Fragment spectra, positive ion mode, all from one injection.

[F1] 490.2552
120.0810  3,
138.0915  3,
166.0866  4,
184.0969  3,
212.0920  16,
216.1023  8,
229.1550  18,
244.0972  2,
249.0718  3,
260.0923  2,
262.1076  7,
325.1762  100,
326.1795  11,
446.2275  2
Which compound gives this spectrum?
Likely formula C25H35N3O7 ([M+H]+, ion C25H36N3O7+). Retention 4.2 min.
Annotated peaks: m/z 325.1762 C16H25N2O5+; m/z 262.1076 C14H16NO4+; m/z 229.1550 C11H21N2O3+; m/z 216.1023 C13H14NO2+; m/z 212.0920 C10H14NO4+

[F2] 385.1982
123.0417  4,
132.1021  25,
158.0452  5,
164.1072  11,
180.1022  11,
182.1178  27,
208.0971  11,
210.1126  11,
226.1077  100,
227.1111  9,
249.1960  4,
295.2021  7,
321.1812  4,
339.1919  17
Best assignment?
Likely formula C18H28N2O7 ([M+H]+, ion C18H29N2O7+). Likely class: Carboxylic acids and derivatives. Retention 4.4 min.
Annotated peaks: m/z 339.1919 C17H27N2O5+ loss of CH2O2; m/z 321.1812 C17H25N2O4+ loss of CH2O2 + H2O; m/z 295.2021 C16H27N2O3+ loss of C2H2O4; m/z 249.1960 C15H25N2O+; m/z 226.1077 C11H16NO4+; m/z 210.1126 C11H16NO3+; m/z 208.0971 C11H14NO3+; m/z 182.1178 C10H16NO2+; m/z 180.1022 C10H14NO2+; m/z 164.1072 C10H14NO+; m/z 158.0452 C6H8NO4+; m/z 132.1021 C6H14NO2+

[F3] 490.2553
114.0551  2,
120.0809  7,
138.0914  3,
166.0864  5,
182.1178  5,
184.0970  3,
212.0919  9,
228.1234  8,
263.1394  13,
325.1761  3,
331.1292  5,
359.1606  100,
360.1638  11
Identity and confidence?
Likely formula C25H35N3O7 ([M+H]+, ion C25H36N3O7+). Retention 4.4 min.
Annotated peaks: m/z 359.1606 C19H23N2O5+; m/z 331.1292 C17H19N2O5+; m/z 263.1394 C14H19N2O3+; m/z 228.1234 C11H18NO4+; m/z 212.0919 C10H14NO4+; m/z 182.1178 C10H16NO2+; m/z 166.0864 C9H12NO2+

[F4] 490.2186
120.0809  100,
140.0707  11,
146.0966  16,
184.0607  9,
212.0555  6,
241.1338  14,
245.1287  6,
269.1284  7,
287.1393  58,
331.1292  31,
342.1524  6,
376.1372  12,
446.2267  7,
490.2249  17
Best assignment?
Best ion formula, uncertain: C24H32N3O8+. Another ion of the same compound would help confirm this. Retention 4.1 min.
Annotated peaks: m/z 331.1292 C17H19N2O5+; m/z 287.1393 C16H19N2O3+; m/z 269.1284 C16H17N2O2+; m/z 245.1287 C14H17N2O2+; m/z 241.1338 C15H17N2O+; m/z 212.0555 C9H10NO5+; m/z 184.0607 C8H10NO4+; m/z 146.0966 C10H12N+; m/z 140.0707 C7H10NO2+

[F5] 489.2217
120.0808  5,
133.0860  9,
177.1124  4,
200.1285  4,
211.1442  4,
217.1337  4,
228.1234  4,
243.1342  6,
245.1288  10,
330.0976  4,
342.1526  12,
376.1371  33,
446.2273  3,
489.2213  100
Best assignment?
Likely formula C23H34N2O8 ([M+Na]+, ion C23H34N2NaO8+). Another ion of the same compound would help confirm this. Retention 4.1 min.
Annotated peaks: m/z 489.2213 C23H34N2NaO8+ precursor; m/z 376.1371 C17H23NNaO7+; m/z 342.1526 C14H25NNaO7+; m/z 245.1288 C14H17N2O2+; m/z 243.1342 C11H19N2O4+; m/z 228.1234 C11H18NO4+; m/z 217.1337 C13H17N2O+; m/z 211.1442 C11H19N2O2+; m/z 200.1285 C10H18NO3+; m/z 177.1124 C8H17O4+; m/z 133.0860 C6H13O3+

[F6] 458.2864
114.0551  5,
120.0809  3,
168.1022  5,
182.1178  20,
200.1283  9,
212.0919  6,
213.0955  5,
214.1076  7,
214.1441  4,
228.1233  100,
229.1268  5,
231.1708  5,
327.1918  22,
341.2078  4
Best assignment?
Likely formula C22H39N3O7 ([M+H]+, ion C22H40N3O7+). Retention 4.3 min.
Annotated peaks: m/z 327.1918 C16H27N2O5+; m/z 231.1708 C11H23N2O3+; m/z 228.1233 C11H18NO4+; m/z 214.1441 C11H20NO3+; m/z 214.1076 C10H16NO4+; m/z 212.0919 C10H14NO4+; m/z 200.1283 C10H18NO3+; m/z 182.1178 C10H16NO2+; m/z 168.1022 C9H14NO2+; m/z 114.0551 C5H8NO2+

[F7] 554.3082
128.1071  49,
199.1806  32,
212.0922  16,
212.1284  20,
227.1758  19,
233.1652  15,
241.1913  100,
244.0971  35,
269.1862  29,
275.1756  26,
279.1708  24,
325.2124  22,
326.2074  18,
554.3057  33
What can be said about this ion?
Likely formula C27H43N3O9 ([M+H]+, ion C27H44N3O9+). This scan alone may not settle the call. Retention 4.2 min.
Annotated peaks: m/z 554.3057 C27H44N3O9+ precursor; m/z 326.2074 C16H28N3O4+; m/z 325.2124 C17H29N2O4+; m/z 279.1708 C15H23N2O3+; m/z 275.1756 C16H23N2O2+; m/z 269.1862 C14H25N2O3+; m/z 244.0971 C14H14NO3+; m/z 241.1913 C13H25N2O2+; m/z 233.1652 C14H21N2O+; m/z 227.1758 C12H23N2O2+; m/z 212.1284 C11H18NO3+; m/z 212.0922 C10H14NO4+; m/z 199.1806 C11H23N2O+; m/z 128.1071 C7H14NO+

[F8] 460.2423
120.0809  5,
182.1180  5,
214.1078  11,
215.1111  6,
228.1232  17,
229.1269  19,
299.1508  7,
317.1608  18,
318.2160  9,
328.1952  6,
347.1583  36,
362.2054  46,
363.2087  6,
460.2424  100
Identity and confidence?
Likely formula C22H35N3O6 ([M+Na]+, ion C22H35N3NaO6+). Another ion of the same compound would help confirm this. Retention 4.4 min.
Annotated peaks: m/z 460.2424 C22H35N3NaO6+ precursor; m/z 362.2054 C17H29N3NaO4+ loss of C5H6O2; m/z 347.1583 C16H24N2NaO5+; m/z 318.2160 C16H29N3NaO2+; m/z 317.1608 C16H24NNaO4+•; m/z 228.1232 C11H18NO4+; m/z 214.1078 C10H16NO4+; m/z 182.1180 C10H16NO2+

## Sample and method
Sample origin: Mitsuaria sp. PDC51
Mass spectrometer: Q Exactive
Study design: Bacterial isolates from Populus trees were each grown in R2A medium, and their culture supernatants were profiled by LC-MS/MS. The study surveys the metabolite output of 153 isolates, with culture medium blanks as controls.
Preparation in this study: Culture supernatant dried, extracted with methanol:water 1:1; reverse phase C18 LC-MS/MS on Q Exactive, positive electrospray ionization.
Run details: material: culture supernatant; extract: methanol-water (1:1); method: C18 reverse phase, positive mode, Q Exactive; strain: Mitsuaria sp. PDC51; medium: R2A
Study: Populus trees 153 microbial isolates
